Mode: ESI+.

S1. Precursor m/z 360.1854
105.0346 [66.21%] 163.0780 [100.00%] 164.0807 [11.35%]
Composition C20H26NO5+; not identified further. A better scan would help confirm this. Some main peaks are unassigned, so the spectrum may be mixed. tR 5.0 min.

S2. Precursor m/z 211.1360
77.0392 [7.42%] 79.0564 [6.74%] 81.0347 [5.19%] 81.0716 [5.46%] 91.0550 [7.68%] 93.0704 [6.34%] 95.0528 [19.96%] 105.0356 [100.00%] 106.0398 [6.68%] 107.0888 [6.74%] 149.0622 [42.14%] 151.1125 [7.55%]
C12H19O3+; most likely C12H18O3 as [M+H]+. No structure assigned. tR 5.0 min.

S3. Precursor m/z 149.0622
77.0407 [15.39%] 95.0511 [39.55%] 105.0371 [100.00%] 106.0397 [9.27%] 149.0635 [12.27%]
Small ions: 95.0511 C6H7O+. Ranked ion formulas (unconfirmed): C6H13O2S+ (score 0.42, explains 75%). tR 5.1 min.

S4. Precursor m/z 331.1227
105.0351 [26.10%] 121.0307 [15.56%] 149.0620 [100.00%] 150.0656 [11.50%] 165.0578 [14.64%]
Ranked ion formulas (unconfirmed): C16H19N4O2S+ (score 0.47, explains 96%). tR 5.2 min.

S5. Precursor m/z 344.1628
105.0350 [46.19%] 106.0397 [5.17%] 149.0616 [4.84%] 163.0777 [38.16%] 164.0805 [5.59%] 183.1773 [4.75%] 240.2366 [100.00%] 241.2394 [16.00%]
Ion formula probably C20H24ClN2O+. What was isolated is the M+1 isotope of that ion. tR 5.2 min.

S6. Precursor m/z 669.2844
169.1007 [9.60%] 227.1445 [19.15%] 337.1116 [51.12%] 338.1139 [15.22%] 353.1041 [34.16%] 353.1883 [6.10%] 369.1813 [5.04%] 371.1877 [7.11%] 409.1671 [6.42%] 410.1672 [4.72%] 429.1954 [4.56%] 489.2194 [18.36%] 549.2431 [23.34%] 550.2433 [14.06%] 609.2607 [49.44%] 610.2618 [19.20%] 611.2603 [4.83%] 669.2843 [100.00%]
Precursor loses C2H4O2 to 609.2607, C6H12O6 to 489.2194. tR 5.3 min.

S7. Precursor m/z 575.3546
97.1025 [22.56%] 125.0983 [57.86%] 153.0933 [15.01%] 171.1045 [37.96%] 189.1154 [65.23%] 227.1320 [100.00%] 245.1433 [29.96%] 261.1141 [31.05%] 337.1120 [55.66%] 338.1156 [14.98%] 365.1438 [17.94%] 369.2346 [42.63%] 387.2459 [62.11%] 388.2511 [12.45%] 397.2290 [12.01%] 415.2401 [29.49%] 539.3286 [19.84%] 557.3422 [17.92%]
Precursor loses H2O to 557.3422. Small ions: 125.0983 C8H13O+, 97.1025 C7H13+. Ranked ion formulas (unconfirmed): C28H51N2O10+ (score 0.55, explains 93%). The first would be C28H50N2O10 as [M+H]+. tR 5.7 min.

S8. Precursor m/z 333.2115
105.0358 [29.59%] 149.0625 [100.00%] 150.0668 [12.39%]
Ranked ion formulas (unconfirmed): C17H33O4S+ (score 0.36, explains 87%). tR 5.9 min.

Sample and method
Organism or sample type: Homo sapiens
Instrument: maXis
Preparation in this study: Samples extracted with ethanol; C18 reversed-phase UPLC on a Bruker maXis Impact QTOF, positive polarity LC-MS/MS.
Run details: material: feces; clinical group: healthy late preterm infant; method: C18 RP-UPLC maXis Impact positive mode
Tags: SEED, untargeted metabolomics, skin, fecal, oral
